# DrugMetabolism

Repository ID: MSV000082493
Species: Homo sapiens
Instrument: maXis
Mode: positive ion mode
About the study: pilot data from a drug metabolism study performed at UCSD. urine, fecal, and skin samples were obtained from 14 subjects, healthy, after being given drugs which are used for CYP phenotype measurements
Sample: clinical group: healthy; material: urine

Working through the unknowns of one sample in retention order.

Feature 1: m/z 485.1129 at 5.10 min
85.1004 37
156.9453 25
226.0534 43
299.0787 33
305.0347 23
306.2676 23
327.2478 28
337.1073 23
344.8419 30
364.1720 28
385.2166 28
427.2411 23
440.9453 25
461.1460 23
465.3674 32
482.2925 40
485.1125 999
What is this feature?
Best ion formula, uncertain: C23H21F3N2NaO3S+. This ion alone may not settle the call.

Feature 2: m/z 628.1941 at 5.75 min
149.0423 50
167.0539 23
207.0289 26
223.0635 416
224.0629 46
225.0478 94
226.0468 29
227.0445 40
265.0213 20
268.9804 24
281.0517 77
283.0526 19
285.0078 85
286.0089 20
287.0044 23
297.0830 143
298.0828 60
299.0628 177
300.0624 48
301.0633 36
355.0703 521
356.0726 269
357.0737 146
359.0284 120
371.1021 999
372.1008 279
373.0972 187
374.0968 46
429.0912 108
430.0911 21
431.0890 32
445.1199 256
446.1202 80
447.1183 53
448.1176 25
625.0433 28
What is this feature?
Likely siloxane background ion.

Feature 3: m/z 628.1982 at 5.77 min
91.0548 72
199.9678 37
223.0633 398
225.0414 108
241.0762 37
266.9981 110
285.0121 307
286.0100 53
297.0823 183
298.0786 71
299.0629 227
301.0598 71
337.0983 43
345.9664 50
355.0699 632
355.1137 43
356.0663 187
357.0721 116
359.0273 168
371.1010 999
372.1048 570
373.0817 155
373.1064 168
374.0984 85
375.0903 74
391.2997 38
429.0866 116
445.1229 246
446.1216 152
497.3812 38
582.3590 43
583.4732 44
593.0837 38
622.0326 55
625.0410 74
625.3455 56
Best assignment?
Likely siloxane background ion.

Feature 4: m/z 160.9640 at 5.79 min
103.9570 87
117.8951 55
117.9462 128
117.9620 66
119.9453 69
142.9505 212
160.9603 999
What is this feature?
Likely inorganic or metal-containing ion. This scan alone may not settle the call.

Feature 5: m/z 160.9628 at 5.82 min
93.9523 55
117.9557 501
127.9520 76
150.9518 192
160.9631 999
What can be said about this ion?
Likely inorganic or metal-containing ion.

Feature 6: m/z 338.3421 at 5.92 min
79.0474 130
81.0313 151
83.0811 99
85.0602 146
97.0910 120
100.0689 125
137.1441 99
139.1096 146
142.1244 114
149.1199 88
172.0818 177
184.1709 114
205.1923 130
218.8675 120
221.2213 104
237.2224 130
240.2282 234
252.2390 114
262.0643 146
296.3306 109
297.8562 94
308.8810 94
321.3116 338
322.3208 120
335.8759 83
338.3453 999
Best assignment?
Best ion formula, uncertain: C22H44NO+.

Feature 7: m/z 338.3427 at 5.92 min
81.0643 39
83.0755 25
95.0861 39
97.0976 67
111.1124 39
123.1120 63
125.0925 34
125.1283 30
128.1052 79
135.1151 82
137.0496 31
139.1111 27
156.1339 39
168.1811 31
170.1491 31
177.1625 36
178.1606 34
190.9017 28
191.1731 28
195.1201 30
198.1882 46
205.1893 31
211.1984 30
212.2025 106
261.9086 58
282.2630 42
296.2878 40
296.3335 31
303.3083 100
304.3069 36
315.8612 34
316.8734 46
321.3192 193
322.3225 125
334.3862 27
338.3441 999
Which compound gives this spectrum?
Best ion formula, uncertain: C22H44NO+.

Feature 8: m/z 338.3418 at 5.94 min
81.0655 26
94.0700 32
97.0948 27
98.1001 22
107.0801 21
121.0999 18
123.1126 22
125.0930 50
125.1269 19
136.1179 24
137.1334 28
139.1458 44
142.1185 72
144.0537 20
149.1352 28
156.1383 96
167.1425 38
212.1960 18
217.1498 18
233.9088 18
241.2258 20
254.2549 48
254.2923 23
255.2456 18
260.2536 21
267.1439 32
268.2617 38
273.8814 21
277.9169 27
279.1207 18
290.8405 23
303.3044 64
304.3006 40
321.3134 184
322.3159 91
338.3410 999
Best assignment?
Best ion formula, uncertain: C22H44NO+.

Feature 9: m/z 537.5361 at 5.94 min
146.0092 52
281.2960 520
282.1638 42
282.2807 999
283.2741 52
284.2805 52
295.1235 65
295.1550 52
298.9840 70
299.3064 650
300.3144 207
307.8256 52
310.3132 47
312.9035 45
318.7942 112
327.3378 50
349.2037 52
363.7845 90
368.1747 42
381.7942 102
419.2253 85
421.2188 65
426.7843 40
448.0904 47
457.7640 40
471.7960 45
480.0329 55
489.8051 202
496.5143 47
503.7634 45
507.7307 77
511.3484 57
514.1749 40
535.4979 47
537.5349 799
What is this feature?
Best ion formula, uncertain: C34H69N2O2+.
Peak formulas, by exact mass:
  m/z 281.2960 C18H37N2+
  m/z 282.2807 C18H36NO+
  m/z 283.2741 C17H35N2O+
  m/z 299.3064 C18H39N2O+
  m/z 327.3378 C20H43N2O+
  m/z 537.5349 C34H69N2O2+ (precursor)
Possible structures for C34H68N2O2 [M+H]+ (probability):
  N-[2-(hexadecanoylamino)ethyl]hexadecanamide, CCCCCCCCCCCCCCCC(=O)NCCNC(=O)CCCCCCCCCCCCCCC 0.39
  none of these 0.61

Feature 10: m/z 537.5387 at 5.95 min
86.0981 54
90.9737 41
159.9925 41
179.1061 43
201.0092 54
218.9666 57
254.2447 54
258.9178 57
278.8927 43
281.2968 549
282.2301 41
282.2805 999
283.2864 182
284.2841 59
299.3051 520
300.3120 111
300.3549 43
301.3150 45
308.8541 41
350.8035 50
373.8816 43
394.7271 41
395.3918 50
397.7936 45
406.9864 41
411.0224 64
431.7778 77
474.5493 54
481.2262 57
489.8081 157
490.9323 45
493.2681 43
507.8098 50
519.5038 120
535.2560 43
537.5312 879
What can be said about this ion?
Tentatively N-[2-(hexadecanoylamino)ethyl]hexadecanamide, CCCCCCCCCCCCCCCC(=O)NCCNC(=O)CCCCCCCCCCCCCCC or a related isomer (C34H68N2O2, [M+H]+). This scan alone may not settle the call.
Peak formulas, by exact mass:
  m/z 179.1061 C11H15O2+
  m/z 254.2447 C16H32NO+
  m/z 281.2968 C18H37N2+
  m/z 282.2805 C18H36NO+
  m/z 299.3051 C18H39N2O+
  m/z 537.5312 C34H69N2O2+ (precursor)
Possible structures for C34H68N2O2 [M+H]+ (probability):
  N-[2-(hexadecanoylamino)ethyl]hexadecanamide, CCCCCCCCCCCCCCCC(=O)NCCNC(=O)CCCCCCCCCCCCCCC 0.62
  none of these 0.38

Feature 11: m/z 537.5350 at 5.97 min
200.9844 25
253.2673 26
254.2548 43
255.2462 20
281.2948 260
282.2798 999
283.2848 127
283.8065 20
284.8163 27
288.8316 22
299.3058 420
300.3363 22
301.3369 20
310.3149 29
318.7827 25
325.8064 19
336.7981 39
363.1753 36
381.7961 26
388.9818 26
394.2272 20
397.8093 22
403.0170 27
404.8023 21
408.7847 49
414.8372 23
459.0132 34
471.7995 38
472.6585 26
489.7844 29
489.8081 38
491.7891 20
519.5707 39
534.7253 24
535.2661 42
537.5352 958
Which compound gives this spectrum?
Tentatively N-[2-(hexadecanoylamino)ethyl]hexadecanamide, CCCCCCCCCCCCCCCC(=O)NCCNC(=O)CCCCCCCCCCCCCCC or a related isomer (C34H68N2O2, [M+H]+).
Peak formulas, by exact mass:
  m/z 281.2948 C18H37N2+
  m/z 282.2798 C18H36NO+
  m/z 299.3058 C18H39N2O+
  m/z 537.5352 C34H69N2O2+ (precursor)
Possible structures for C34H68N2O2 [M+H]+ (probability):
  N-[2-(hexadecanoylamino)ethyl]hexadecanamide, CCCCCCCCCCCCCCCC(=O)NCCNC(=O)CCCCCCCCCCCCCCC 0.68
  none of these 0.32

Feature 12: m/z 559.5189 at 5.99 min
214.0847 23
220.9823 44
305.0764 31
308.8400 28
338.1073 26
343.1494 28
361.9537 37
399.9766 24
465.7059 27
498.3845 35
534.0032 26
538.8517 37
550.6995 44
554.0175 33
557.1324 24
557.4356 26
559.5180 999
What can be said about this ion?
Best ion formula, uncertain: C34H68N2NaO2+. This ion alone may not settle the call.

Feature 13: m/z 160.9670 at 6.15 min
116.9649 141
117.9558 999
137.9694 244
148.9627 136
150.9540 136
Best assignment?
Likely inorganic or metal-containing ion. This scan alone may not settle the call.

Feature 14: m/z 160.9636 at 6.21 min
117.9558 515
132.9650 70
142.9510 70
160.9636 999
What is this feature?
Best ion formula, uncertain: CH2N2NaO4S+.

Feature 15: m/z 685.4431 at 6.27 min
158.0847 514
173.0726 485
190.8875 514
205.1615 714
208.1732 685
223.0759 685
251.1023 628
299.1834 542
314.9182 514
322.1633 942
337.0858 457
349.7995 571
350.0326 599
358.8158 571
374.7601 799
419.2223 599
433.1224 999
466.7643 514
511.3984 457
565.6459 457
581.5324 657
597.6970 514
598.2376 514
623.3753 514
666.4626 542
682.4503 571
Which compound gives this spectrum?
Best ion formula, uncertain: C42H63NaO4P+. This ion alone may not settle the call.

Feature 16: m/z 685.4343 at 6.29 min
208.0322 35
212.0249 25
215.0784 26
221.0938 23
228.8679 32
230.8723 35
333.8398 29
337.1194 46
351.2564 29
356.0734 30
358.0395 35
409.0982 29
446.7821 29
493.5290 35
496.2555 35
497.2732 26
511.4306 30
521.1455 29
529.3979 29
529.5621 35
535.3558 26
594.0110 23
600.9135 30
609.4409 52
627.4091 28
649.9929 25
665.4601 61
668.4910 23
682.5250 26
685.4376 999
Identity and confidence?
Best ion formula, uncertain: C42H63NaO4P+. This ion alone may not settle the call.
